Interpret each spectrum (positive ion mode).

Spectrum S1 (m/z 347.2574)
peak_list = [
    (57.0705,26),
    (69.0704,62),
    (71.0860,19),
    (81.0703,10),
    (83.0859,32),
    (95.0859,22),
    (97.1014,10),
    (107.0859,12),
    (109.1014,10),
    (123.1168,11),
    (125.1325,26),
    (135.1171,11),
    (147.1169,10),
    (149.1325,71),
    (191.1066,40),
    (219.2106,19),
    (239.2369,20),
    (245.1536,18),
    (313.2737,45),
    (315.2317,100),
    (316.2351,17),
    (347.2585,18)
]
Likely formula C22H34O3 ([M+H]+, ion C22H35O3+). Retention time: 23.4 min.
Chance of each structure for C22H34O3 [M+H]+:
  Volemolide, COC12CCC3(C)C(CCC3C(C)C=CC(C)C(C)C)C1=CC(=O)O2 43%
  COC(=O)C1=CC(=O)CCC2(C)C1CCC2C(C)C=CC(C)C(C)C 6%
  Demethylincisterol A5, CC(=CC(C)C1CCC2C3=CC(=O)OC3(O)CCC21C)C(C)C(C)C 4%
  other 47%
Peaks:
  57.0705 = C4H9+
  69.0704 = C5H9+
  71.0860 = C5H11+
  81.0703 = C6H9+
  83.0859 = C6H11+
  95.0859 = C7H11+
  97.1014 = C7H13+
  107.0859 = C8H11+
  109.1014 = C8H13+
  123.1168 = C9H15+
  125.1325 = C9H17+
  135.1171 = C10H15+
  147.1169 = C11H15+
  149.1325 = C11H17+
  191.1066 = C12H15O2+
  219.2106 = C16H27+
  239.2369 = C16H31O+
  245.1536 = C16H21O2+
  315.2317 = C21H31O2+ loss of CH4O
  347.2585 = C22H35O3+ (precursor)

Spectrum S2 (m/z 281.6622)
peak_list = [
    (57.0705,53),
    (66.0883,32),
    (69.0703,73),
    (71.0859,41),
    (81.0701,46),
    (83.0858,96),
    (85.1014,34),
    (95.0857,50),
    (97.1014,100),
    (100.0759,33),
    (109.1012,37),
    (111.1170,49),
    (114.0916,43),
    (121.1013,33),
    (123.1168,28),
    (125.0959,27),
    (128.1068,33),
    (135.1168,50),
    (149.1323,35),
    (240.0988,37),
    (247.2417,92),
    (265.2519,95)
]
Fragments with one fitting formula: 81.0701 C6H9+, 71.0859 C5H11+, 69.0703 C5H9+, 57.0705 C4H9+. Retention time: 23.4 min.

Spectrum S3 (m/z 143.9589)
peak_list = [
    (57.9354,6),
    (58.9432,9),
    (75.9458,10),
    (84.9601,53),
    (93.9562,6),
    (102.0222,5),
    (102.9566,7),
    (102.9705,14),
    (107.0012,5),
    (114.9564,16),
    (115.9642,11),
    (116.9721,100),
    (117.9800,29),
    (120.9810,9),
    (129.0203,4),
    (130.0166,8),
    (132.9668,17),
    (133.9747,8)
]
Likely inorganic or metal-containing ion. Retention time: 23.4 min.

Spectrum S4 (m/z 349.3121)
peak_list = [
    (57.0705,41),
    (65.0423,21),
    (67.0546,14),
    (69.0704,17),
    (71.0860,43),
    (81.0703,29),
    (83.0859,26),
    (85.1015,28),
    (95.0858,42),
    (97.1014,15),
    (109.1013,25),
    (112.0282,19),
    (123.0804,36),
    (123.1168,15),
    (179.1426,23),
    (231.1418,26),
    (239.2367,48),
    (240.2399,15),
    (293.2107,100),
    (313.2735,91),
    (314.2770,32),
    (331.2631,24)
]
Fragments with one fitting formula: 123.1168 C9H15+, 123.0804 C8H11O+, 109.1013 C8H13+, 97.1014 C7H13+, 95.0858 C7H11+, 85.1015 C6H13+, 83.0859 C6H11+, 81.0703 C6H9+, 71.0860 C5H11+, 69.0704 C5H9+, 67.0546 C5H7+, 57.0705 C4H9+. Retention time: 23.4 min.

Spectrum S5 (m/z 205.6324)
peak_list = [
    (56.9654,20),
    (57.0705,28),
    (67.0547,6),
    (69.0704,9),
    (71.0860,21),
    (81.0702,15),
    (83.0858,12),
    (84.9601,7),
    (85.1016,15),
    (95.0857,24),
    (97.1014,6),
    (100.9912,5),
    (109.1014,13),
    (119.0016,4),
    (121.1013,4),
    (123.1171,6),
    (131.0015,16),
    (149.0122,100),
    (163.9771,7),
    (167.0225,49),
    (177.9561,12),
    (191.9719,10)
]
Not annotated. Retention time: 23.3 min.

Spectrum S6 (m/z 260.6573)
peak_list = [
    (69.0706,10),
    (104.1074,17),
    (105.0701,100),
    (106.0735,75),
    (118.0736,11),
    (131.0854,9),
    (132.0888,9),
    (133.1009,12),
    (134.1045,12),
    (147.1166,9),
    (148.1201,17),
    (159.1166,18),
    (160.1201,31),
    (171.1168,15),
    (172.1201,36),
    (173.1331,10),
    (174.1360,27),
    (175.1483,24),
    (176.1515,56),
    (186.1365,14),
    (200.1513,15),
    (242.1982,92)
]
Unknown. Retention time: 23.5 min.

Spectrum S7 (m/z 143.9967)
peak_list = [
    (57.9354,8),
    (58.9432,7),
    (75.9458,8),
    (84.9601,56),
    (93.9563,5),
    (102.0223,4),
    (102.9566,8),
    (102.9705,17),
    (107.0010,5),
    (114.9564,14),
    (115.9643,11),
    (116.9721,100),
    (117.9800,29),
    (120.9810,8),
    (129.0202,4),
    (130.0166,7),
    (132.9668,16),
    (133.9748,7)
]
Likely inorganic or metal-containing ion. Retention time: 23.4 min.

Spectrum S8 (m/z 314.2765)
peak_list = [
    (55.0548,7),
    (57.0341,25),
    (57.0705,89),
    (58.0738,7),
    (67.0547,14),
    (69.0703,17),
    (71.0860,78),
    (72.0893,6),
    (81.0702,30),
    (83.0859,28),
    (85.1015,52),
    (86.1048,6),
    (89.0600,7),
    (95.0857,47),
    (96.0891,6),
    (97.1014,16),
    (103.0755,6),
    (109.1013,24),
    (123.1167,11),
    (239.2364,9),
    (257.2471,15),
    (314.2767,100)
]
Probably MG 16:0, C19H38O4, as [M+H-H2O]+. The selected precursor is its M+1 isotope peak. Retention time: 23.4 min.

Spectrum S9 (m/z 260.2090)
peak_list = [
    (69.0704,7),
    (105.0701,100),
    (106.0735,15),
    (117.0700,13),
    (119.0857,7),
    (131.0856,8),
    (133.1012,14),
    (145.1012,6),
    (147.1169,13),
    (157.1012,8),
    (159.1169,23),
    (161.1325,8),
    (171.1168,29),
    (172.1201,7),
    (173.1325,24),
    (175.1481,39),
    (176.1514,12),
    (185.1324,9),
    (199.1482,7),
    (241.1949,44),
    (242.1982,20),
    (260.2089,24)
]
Best ion formula, uncertain: C18H27O+. The selected precursor is its M+1 isotope peak. Retention time: 23.5 min.

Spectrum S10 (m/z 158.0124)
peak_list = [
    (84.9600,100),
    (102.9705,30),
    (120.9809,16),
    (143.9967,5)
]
Likely calcium adduct ion: CaC4H8NO3+. Retention time: 23.4 min.

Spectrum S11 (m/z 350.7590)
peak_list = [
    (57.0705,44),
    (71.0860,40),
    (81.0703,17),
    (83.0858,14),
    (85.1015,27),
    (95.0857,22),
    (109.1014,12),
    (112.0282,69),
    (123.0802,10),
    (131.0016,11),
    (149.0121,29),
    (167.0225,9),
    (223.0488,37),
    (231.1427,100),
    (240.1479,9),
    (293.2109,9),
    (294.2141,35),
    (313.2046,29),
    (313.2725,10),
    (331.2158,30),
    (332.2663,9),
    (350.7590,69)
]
Fragments with one fitting formula: 109.1014 C8H13+, 95.0857 C7H11+, 85.1015 C6H13+, 83.0858 C6H11+, 81.0703 C6H9+, 71.0860 C5H11+, 57.0705 C4H9+. Retention time: 23.4 min.

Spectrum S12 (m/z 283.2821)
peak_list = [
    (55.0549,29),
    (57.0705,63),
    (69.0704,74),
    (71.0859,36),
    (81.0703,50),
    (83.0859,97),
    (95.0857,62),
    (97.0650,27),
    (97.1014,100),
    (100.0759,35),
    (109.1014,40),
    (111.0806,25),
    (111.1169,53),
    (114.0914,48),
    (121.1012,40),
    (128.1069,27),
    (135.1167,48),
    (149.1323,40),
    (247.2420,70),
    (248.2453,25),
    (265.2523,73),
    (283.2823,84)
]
A weak lead: FA 18:1 amide, C18H35NO, [M+H]+. The selected precursor is its M+1 isotope peak. Retention time: 23.4 min.

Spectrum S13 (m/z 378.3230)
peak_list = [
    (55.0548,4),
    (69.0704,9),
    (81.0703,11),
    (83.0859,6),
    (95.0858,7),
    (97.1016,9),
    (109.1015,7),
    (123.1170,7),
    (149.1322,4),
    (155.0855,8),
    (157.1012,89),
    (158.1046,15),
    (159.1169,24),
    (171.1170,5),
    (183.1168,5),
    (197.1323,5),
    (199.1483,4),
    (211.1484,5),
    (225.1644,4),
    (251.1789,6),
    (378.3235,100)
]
Fragments with one fitting formula: 171.1170 C13H15+, 159.1169 C12H15+, 157.1012 C12H13+, 155.0855 C12H11+, 123.1170 C9H15+, 109.1015 C8H13+, 97.1016 C7H13+, 95.0858 C7H11+, 83.0859 C6H11+, 81.0703 C6H9+, 69.0704 C5H9+. Retention time: 23.5 min.

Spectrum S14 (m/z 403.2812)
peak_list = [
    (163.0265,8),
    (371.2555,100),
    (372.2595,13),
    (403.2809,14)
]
A weak lead: MG 20:3, C23H40O4, [M+Na]+. Another ion of the same compound would help confirm this. Retention time: 23.4 min.
Peaks:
  371.2555 = C22H36NaO3+ loss of CH4O
  403.2809 = C23H40NaO4+ (precursor)

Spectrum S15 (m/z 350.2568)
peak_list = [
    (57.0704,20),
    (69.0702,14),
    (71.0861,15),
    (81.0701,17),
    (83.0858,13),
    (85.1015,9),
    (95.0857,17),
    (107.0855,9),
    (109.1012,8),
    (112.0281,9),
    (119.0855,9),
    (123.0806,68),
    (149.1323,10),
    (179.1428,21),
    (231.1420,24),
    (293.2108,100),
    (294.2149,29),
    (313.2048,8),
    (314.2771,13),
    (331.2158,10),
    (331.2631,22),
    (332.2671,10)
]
Fragments with one fitting formula: 149.1323 C11H17+, 123.0806 C8H11O+, 119.0855 C9H11+, 109.1012 C8H13+, 107.0855 C8H11+, 95.0857 C7H11+, 85.1015 C6H13+, 83.0858 C6H11+, 81.0701 C6H9+, 71.0861 C5H11+, 69.0702 C5H9+, 57.0704 C4H9+. Retention time: 23.3 min.

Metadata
Species: Pavona decussata
Acquired on: ThermoTM Q-ExactiveTM mass spectrometer
Preparation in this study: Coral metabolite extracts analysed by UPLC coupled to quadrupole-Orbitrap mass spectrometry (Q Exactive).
Material: coral
Dataset: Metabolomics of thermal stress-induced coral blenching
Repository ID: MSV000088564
